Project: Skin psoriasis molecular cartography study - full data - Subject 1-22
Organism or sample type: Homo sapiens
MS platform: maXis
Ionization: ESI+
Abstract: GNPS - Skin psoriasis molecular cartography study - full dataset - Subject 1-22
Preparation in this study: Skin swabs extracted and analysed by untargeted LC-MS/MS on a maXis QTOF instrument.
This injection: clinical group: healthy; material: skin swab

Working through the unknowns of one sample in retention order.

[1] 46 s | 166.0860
166.0850 (rel. int. 100) [C9H12NO2+ (precursor)] / 162.0074 (rel. int. 32) / 131.0520 (rel. int. 9) / 120.0801 (rel. int. 62) [C8H10N+ (loss of CH2O2)] / 107.0494 (rel. int. 11) [C7H7O+ (loss of C2H5NO)] / 84.9551 (rel. int. 9)
Likely formula C9H11NO2 ([M+H]+, ion C9H12NO2+).
Structure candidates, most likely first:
- Phenylalanine, NC(Cc1ccccc1)C(=O)O as [M+H]+, p=0.37
- Cinnamic acid, O=C(O)C=Cc1ccccc1 as [M+NH4]+, p=0.04
- something else, p=0.59

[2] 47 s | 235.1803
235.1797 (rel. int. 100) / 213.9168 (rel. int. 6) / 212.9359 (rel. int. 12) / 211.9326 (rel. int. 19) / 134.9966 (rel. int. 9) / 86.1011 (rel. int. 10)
Best ion formula, uncertain: C14H23N2O+.

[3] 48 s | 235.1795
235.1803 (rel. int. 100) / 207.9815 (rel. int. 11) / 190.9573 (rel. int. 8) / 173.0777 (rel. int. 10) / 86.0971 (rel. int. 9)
Likely formula C14H22N2O ([M+H]+, ion C14H23N2O+).

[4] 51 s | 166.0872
166.0876 (rel. int. 100) [C9H12NO2+ (precursor)] / 149.0609 (rel. int. 6) / 143.9982 (rel. int. 7) / 131.0470 (rel. int. 9) / 124.0888 (rel. int. 9) / 121.0892 (rel. int. 7) / 120.0795 (rel. int. 89) [C8H10N+ phenylalanine immonium] / 107.0486 (rel. int. 6) [C7H7O+ (loss of C2H5NO)]
Likely Phenylalanine, NC(Cc1ccccc1)C(=O)O (C9H11NO2, [M+H]+). Class: Carboxylic acids and derivatives.
Structure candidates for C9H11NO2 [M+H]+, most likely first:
- Phenylalanine, NC(Cc1ccccc1)C(=O)O, p=0.89
- something else, p=0.11

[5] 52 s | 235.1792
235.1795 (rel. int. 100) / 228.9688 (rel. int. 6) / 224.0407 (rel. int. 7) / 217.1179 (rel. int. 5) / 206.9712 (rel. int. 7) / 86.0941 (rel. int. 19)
Best ion formula, uncertain: C14H23N2O+.

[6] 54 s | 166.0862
166.0854 (rel. int. 100) [C9H12NO2+ (precursor)] / 162.0048 (rel. int. 4) / 149.0586 (rel. int. 9) [C9H9O2+ (loss of NH3)] / 143.9983 (rel. int. 20) / 124.0847 (rel. int. 7) / 123.0899 (rel. int. 9) / 120.0805 (rel. int. 80) [C8H10N+ (loss of CH2O2)] / 91.0512 (rel. int. 5) / 84.9589 (rel. int. 6)
Likely formula C9H11NO2 ([M+H]+, ion C9H12NO2+). This scan alone may not settle the call.
Structure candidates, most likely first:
- Phenylalanine, NC(Cc1ccccc1)C(=O)O as [M+H]+, p=0.28
- Cinnamic acid, O=C(O)C=Cc1ccccc1 as [M+NH4]+, p=0.05
- something else, p=0.67

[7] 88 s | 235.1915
229.9764 (rel. int. 16) / 217.1408 (rel. int. 23) / 212.9596 (rel. int. 22) / 86.0961 (rel. int. 100) [C5H12N+]
Best ion formula, uncertain: C13H23N4+.

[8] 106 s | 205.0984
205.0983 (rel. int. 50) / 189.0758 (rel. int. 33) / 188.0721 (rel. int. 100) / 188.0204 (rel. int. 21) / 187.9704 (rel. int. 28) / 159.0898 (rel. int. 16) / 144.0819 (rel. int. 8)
Best ion formula, uncertain: C11H13N2O2+. This scan alone may not settle the call.

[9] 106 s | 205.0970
205.0962 (rel. int. 38) [C11H13N2O2+ (precursor)] / 188.0712 (rel. int. 100) [C11H10NO2+ (loss of NH3)] / 188.0408 (rel. int. 10) / 181.9599 (rel. int. 8) / 160.0941 (rel. int. 7) / 146.0567 (rel. int. 19)
[M+H]+ of C11H12N2O2; best candidate, uncertain: Tryptophan, NC(Cc1c[nH]c2ccccc12)C(=O)O.
Structure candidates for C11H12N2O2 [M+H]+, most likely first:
- Tryptophan, NC(Cc1c[nH]c2ccccc12)C(=O)O, p=0.52
- something else, p=0.48

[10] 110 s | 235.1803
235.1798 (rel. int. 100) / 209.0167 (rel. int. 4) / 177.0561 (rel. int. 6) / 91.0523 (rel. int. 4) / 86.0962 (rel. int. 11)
Likely formula C14H22N2O ([M+H]+, ion C14H23N2O+).

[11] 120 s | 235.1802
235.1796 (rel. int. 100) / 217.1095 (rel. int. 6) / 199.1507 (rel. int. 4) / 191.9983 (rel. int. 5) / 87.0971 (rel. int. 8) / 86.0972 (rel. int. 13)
Likely formula C14H22N2O ([M+H]+, ion C14H23N2O+).

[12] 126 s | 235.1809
235.1789 (rel. int. 100) [C14H23N2O+ (precursor)] / 212.9601 (rel. int. 6) / 211.9907 (rel. int. 9) / 196.0639 (rel. int. 8) / 137.0569 (rel. int. 8) / 117.9952 (rel. int. 6) / 86.0964 (rel. int. 42) [C5H12N+]
Likely formula C14H22N2O ([M+H]+, ion C14H23N2O+). Class: Benzene and substituted derivatives.

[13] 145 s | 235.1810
235.1819 (rel. int. 100) [C14H23N2O+ (precursor)] / 230.9511 (rel. int. 1) / 230.0020 (rel. int. 2) / 217.1141 (rel. int. 2) / 210.9314 (rel. int. 3) / 201.1211 (rel. int. 3) / 192.9473 (rel. int. 2) / 173.0969 (rel. int. 3) / 87.1034 (rel. int. 3) / 86.0956 (rel. int. 16) [C5H12N+]
Best ion formula, uncertain: C14H23N2O+.

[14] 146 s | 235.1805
235.1813 (rel. int. 100) [C14H23N2O+ (precursor)] / 219.0987 (rel. int. 3) / 217.1156 (rel. int. 4) / 212.9599 (rel. int. 3) / 203.0245 (rel. int. 3) / 87.0982 (rel. int. 11) / 86.0955 (rel. int. 37) [C5H12N+]
Likely formula C14H22N2O ([M+H]+, ion C14H23N2O+). This scan alone may not settle the call.

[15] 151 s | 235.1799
235.1804 (rel. int. 100) [C14H23N2O+ (precursor)] / 212.9662 (rel. int. 2) / 212.9364 (rel. int. 1) / 212.8834 (rel. int. 1) / 210.9541 (rel. int. 1) / 189.1148 (rel. int. 1) [C12H15NO+•] / 187.0725 (rel. int. 1) / 86.0952 (rel. int. 13) [C5H12N+]
Likely formula C14H22N2O ([M+H]+, ion C14H23N2O+). Class: Benzene and substituted derivatives.

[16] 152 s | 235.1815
235.1813 (rel. int. 100) [C14H23N2O+ (precursor)] / 217.1059 (rel. int. 2) / 207.1196 (rel. int. 2) / 196.9811 (rel. int. 1) / 166.1686 (rel. int. 1) / 158.9738 (rel. int. 1) / 115.0793 (rel. int. 1) / 87.1041 (rel. int. 3) / 86.0965 (rel. int. 19) [C5H12N+]
Best ion formula, uncertain: C14H23N2O+. Class: Benzene and substituted derivatives.

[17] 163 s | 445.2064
424.9374 (rel. int. 7) / 421.1791 (rel. int. 6) / 401.2321 (rel. int. 14) / 401.1784 (rel. int. 9) [C19H29O9+ (loss of C2H4O)] / 386.8597 (rel. int. 10) / 335.2193 (rel. int. 5) / 287.0825 (rel. int. 9) / 266.1383 (rel. int. 15) / 265.1446 (rel. int. 100) [C15H21O4+] / 248.1299 (rel. int. 11) / 247.1309 (rel. int. 16) [C15H19O3+] / 205.0124 (rel. int. 7) / 177.1100 (rel. int. 9)
Best ion formula, uncertain: C21H33O10+.

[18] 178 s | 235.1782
235.1790 (rel. int. 100) [C14H23N2O+ (precursor)] / 212.0008 (rel. int. 2) / 136.0116 (rel. int. 9) / 125.0342 (rel. int. 8) / 95.0494 (rel. int. 8) [C6H7O+] / 86.0959 (rel. int. 25) [C5H12N+]
Likely formula C14H22N2O ([M+H]+, ion C14H23N2O+). This scan alone may not settle the call.

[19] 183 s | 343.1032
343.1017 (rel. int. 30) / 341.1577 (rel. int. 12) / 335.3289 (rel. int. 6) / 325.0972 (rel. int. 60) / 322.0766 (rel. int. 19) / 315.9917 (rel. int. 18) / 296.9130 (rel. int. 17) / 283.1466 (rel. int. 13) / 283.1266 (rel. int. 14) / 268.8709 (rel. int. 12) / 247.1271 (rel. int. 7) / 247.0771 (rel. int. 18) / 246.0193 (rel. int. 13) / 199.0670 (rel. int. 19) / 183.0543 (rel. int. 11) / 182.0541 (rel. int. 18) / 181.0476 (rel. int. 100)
Best ion formula, uncertain: C15H19O9+. This scan alone may not settle the call. Some main peaks are unassigned, so the spectrum may be mixed.
